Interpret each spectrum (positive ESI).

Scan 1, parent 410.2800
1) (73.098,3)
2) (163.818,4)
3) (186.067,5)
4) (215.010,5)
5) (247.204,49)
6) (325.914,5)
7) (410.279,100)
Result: Ion C25H36N3O2+, likely [M+H]+ of C25H35N3O2; structure open. Observed at 471 s.
Candidates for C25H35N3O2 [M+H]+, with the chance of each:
Zuranolone, CC1(O)CCC2C(CCC3C2CCC2(C)C(C(=O)Cn4cc(C#N)cn4)CCC32)C1: 14%
other: 86%
Assigned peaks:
m/z 410.279 C25H36N3O2+ (precursor)
m/z 247.204 C15H25N3+•
m/z 186.067 C10H8N3O+

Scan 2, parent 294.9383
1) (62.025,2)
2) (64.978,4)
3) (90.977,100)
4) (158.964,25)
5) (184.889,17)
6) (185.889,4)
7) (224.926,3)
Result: Likely inorganic or metal-containing ion. Observed at 474 s.

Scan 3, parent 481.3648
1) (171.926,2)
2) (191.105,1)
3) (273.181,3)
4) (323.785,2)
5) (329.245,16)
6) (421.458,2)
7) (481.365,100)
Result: Tentative composition C30H50NaO3+. This scan alone may not settle the call. Observed at 474 s.
Assigned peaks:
m/z 481.365 C30H50NaO3+ (precursor)
m/z 329.245 C20H34NaO2+
m/z 191.105 C10H16NaO2+

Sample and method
Organism or sample type: Rattus norvegicus
MS platform: Q Exactive
Preparation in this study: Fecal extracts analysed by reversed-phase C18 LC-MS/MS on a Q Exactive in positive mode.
Treatment: prebiotic diet
Material: feces
Setting: chronic disruption of rhythms
Study: ONR Primary - Rat - fecal
Tags: ONR, Stool, metabolomics, sleep, GNPS
